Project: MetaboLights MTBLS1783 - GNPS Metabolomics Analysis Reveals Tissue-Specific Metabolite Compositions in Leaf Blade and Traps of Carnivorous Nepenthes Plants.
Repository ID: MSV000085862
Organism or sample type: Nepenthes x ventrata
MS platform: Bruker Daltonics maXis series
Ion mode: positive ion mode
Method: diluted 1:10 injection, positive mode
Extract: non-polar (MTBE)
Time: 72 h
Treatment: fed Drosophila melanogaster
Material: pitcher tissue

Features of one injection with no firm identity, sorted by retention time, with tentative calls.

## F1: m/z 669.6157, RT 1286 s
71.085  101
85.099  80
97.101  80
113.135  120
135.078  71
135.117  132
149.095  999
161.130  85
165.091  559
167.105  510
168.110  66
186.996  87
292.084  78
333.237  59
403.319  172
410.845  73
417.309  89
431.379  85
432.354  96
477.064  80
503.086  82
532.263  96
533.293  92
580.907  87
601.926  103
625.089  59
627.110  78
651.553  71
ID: Ion formula probably C45H81O3+. (p = 0.58).
Peak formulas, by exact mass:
403.319 = C26H43O3+
167.105 = C10H15O2+
165.091 = C10H13O2+
161.130 = C12H17+
149.095 = C10H13O+
135.117 = C10H15+
97.101 = C7H13+
85.099 = C6H13+
71.085 = C5H11+
Possible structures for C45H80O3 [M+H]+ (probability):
CCCCCCCCCCCCCCCC(=O)Oc1c(C)c(C)c2c(c1C)CCC(C)(CCCC(C)CCCC(C)CCCC(C)C)O2, p=0.36
CCCCCCCCCCCCCCCCC1(C)CCc2c(C)c(OC(=O)CCCCCCCCCCCCCCC)c(C)c(C)c2O1, p=0.09
other, p=0.55

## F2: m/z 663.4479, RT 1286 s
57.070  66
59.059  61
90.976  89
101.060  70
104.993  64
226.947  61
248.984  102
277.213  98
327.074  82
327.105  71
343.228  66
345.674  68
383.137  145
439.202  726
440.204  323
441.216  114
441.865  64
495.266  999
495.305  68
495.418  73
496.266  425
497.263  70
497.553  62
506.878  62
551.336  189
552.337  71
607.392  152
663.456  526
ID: Small ions: 59.059 C2H7N2+, 57.070 C4H9+. No confident formula. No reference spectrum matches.

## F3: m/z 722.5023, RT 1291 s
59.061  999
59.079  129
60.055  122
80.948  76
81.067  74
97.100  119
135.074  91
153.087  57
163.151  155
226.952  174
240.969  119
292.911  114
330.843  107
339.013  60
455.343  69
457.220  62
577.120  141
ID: Small ions: 97.100 C7H13+, 59.061 C2H7N2+. No confident formula. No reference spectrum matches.

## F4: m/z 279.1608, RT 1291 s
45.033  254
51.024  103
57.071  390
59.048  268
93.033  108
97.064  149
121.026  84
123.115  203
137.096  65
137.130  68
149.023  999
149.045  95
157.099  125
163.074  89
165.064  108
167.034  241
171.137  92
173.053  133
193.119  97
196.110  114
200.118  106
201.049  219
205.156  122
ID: Ion formula probably C16H23O4+. A better scan would help confirm this. (p = 0.87).
Peak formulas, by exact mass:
205.156 = C14H21O+ (C2H2O3 lost)
171.137 = C10H19O2+
167.034 = C8H7O4+
163.074 = C10H11O2+
157.099 = C12H13+
149.023 = C8H5O3+
137.130 = C10H17+
137.096 = C9H13O+
123.115 = C9H15+
97.064 = C6H9O+
93.033 = C6H5O+
59.048 = C3H7O+
57.071 = C4H9+
45.033 = C2H5O+
Possible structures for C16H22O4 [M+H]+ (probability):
MEHP, CCCCC(CC)COC(=O)c1ccccc1C(=O)O, p=0.06
Octyl hydrogen phthalate, CCCCCCCCOC(=O)c1ccccc1C(=O)O, p=0.05
other, p=0.89

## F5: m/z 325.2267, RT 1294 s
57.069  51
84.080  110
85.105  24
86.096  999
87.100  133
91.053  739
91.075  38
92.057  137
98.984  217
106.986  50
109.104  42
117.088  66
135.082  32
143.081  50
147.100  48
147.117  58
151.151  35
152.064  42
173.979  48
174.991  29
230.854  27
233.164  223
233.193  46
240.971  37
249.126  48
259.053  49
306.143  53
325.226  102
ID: Likely Denatonium, CC[N+](CC)(CC(=O)Nc1c(C)cccc1C)Cc1ccccc1 (C21H29N2O, [M]+). Likely class: Carboxylic acids and derivatives. (p = 0.87).
Peak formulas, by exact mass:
325.226 = C21H29N2O+ precursor
233.164 = C14H21N2O+ (C7H8 lost)
147.117 = C11H15+
91.053 = C7H7+ benzyl/tropylium
86.096 = C5H12N+
84.080 = C5H10N+
57.069 = C4H9+
Possible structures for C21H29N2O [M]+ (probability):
Denatonium, CC[N+](CC)(CC(=O)Nc1c(C)cccc1C)Cc1ccccc1, p=0.87
other, p=0.13

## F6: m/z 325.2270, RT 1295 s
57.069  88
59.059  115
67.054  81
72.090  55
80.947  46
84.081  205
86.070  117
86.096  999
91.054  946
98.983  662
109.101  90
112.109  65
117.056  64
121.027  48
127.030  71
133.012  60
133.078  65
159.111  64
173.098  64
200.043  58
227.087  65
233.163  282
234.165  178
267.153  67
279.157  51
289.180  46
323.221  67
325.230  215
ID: Likely Denatonium, CC[N+](CC)(CC(=O)Nc1c(C)cccc1C)Cc1ccccc1 (C21H29N2O, [M]+). Likely class: Carboxylic acids and derivatives. (p = 0.86).
Peak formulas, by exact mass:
233.163 = C14H21N2O+ (C7H8 lost)
109.101 = C8H13+
91.054 = C7H7+ benzyl/tropylium
86.096 = C5H12N+
84.081 = C5H10N+
67.054 = C5H7+
59.059 = C2H7N2+
57.069 = C4H9+
Possible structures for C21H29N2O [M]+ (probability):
Denatonium, CC[N+](CC)(CC(=O)Nc1c(C)cccc1C)Cc1ccccc1, p=0.86
other, p=0.14

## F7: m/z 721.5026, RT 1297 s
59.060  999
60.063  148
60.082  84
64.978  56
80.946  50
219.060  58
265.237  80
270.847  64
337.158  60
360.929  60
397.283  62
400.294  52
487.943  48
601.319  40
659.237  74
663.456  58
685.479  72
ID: Small ions: 60.082 C3H10N+, 59.060 C2H7N2+. No confident formula. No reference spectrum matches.

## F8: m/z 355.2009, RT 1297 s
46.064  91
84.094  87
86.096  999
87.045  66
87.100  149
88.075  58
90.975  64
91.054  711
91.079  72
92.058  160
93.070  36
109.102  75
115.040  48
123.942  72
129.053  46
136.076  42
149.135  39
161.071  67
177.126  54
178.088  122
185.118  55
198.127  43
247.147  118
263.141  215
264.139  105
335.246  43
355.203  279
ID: Precursor loses C3H9NO2 to 264.139. Ranked ion formulas (unconfirmed): C21H27N2O3+ (79% of fragment height). The first would be C21H26N2O3 as [M+H]+. Assuming C21H27N2O3+: main product ions: 264.139 C18H18NO+, 263.141 C19H19O+, 247.147 C19H19+, 198.127 C14H16N+, 185.118 C10H17O3+, 177.126 C12H17O+, 161.071 C9H9N2O+, 136.076 C8H10NO+, 129.053 C6H9O3+, 115.040 C5H7O3+, 109.102 C8H13+, 91.054 C7H7+, 88.075 C4H10NO+, 87.045 C4H7O2+, 86.096 C5H12N+, 46.064 C2H8N+. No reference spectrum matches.

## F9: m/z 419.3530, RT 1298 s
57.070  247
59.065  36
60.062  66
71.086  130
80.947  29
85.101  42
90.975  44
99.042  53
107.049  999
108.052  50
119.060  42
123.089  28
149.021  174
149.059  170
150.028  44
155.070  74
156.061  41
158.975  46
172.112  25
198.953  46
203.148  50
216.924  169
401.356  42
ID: C27H47O3+; most likely C27H46O3 as [M+H]+. No structure assigned. A better scan would help confirm this. (p = 0.92).
Peak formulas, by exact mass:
155.070 = C8H11O3+
149.059 = C9H9O2+
107.049 = C7H7O+
85.101 = C6H13+
71.086 = C5H11+
57.070 = C4H9+
Possible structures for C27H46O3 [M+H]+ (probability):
octadecyl 3-(4-hydroxyphenyl)propanoate, CCCCCCCCCCCCCCCCCCOC(=O)CCc1ccc(O)cc1, p=0.30
3-(4-octadecoxyphenyl)propanoic acid, CCCCCCCCCCCCCCCCCCOc1ccc(CCC(=O)O)cc1, p=0.03
other, p=0.67

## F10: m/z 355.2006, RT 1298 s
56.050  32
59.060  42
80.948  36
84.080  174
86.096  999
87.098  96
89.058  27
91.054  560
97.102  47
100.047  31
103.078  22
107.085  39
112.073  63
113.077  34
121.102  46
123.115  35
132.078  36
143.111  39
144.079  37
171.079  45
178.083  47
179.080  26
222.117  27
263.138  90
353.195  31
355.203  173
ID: Ranked ion formulas (unconfirmed): C21H27N2O3+ (74% of fragment height). The first would be C21H26N2O3 as [M+H]+. Assuming C21H27N2O3+: assigned ions: 263.138 C14H19N2O3+, 171.079 C12H11O+, 121.102 C9H13+, 97.102 C7H13+, 91.054 C7H7+, 86.096 C5H12N+, 84.080 C5H10N+, 59.060 C2H7N2+. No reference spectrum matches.

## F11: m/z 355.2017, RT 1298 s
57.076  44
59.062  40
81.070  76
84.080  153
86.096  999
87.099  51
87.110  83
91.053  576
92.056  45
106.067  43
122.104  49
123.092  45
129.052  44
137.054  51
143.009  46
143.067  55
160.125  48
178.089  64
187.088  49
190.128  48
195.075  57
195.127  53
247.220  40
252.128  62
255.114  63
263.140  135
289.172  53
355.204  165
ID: Small ions: 86.096 C5H12N+, 84.080 C5H10N+, 81.070 C6H9+. No confident formula. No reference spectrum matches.

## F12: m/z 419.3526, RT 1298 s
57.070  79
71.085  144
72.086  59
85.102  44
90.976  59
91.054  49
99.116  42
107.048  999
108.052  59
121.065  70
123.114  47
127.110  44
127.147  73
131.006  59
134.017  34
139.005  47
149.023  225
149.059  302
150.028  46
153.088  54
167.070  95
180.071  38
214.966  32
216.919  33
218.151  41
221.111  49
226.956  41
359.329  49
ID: C27H47O3+; most likely C27H46O3 as [M+H]+. No structure assigned. Likely class: Fatty Acyls. (p = 0.95).
Peak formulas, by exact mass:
359.329 = C25H43O+ (C2H4O2 lost)
167.070 = C9H11O3+
149.059 = C9H9O2+
127.147 = C9H19+
121.065 = C8H9O+
107.048 = C7H7O+
99.116 = C7H15+
91.054 = C7H7+
85.102 = C6H13+
71.085 = C5H11+
57.070 = C4H9+
Possible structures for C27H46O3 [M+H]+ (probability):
octadecyl 3-(4-hydroxyphenyl)propanoate, CCCCCCCCCCCCCCCCCCOC(=O)CCc1ccc(O)cc1, p=0.29
other, p=0.71

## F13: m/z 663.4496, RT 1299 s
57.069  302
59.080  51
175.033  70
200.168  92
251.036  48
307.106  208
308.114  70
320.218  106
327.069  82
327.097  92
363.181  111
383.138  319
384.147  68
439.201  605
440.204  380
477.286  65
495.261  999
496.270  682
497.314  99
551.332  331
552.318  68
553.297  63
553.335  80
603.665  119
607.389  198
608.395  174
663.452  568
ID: Likely Tris(2,4-di-tert-butylphenyl)phosphate, CC(C)(C)c1ccc(OP(=O)(Oc2ccc(C(C)(C)C)cc2C(C)(C)C)Oc2ccc(C(C)(C)C)cc2C(C)(C)C)c(C(C)(C)C)c1 (C42H63O4P, [M+H]+). Likely class: Organic phosphoric acids and derivatives. (p = 0.81).
Peak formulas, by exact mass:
663.452 = C42H64O4P+ precursor
607.389 = C38H56O4P+ (C4H8 lost)
551.332 = C34H48O4P+
497.314 = C31H46O3P+
495.261 = C30H40O4P+
439.201 = C26H32O4P+
383.138 = C22H24O4P+
307.106 = C16H20O4P+
57.069 = C4H9+ (piece *C(C)(C)C)
Possible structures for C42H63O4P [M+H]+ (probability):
Tris(2,4-di-tert-butylphenyl)phosphate, CC(C)(C)c1ccc(OP(=O)(Oc2ccc(C(C)(C)C)cc2C(C)(C)C)Oc2ccc(C(C)(C)C)cc2C(C)(C)C)c(C(C)(C)C)c1, p=0.81
other, p=0.19

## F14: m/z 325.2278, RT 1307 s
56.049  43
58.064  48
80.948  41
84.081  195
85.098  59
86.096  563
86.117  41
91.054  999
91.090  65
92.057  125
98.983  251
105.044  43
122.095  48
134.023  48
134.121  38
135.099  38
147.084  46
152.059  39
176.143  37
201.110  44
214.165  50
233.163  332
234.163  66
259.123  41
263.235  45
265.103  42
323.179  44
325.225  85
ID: Likely Denatonium, CC[N+](CC)(CC(=O)Nc1c(C)cccc1C)Cc1ccccc1 (C21H29N2O, [M]+). Likely class: Carboxylic acids and derivatives. (p = 0.86).
Peak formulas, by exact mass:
325.225 = C21H29N2O+ precursor
233.163 = C14H21N2O+ (C7H8 lost)
122.095 = C8H12N+ (piece *Nc1c(C)cccc1C)
105.044 = C6H5N2+
91.054 = C7H7+ benzyl/tropylium
86.096 = C5H12N+
84.081 = C5H10N+
58.064 = C3H8N+
56.049 = C3H6N+
Possible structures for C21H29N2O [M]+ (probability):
Denatonium, CC[N+](CC)(CC(=O)Nc1c(C)cccc1C)Cc1ccccc1, p=0.86
other, p=0.14

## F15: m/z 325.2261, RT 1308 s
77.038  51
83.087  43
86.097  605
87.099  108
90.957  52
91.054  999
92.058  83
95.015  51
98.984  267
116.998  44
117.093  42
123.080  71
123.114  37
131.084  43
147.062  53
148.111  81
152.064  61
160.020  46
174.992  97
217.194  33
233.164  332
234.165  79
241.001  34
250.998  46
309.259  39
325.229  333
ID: Likely Denatonium, CC[N+](CC)(CC(=O)Nc1c(C)cccc1C)Cc1ccccc1 (C21H29N2O, [M]+). Likely class: Carboxylic acids and derivatives. (p = 0.87).
Peak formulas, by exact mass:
325.229 = C21H29N2O+ precursor
233.164 = C14H21N2O+ (C7H8 lost)
148.111 = C10H14N+
131.084 = C10H11+
123.080 = C8H11O+
91.054 = C7H7+ benzyl/tropylium
86.097 = C5H12N+
77.038 = C6H5+ phenyl
Possible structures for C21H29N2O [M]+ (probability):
Denatonium, CC[N+](CC)(CC(=O)Nc1c(C)cccc1C)Cc1ccccc1, p=0.87
other, p=0.13
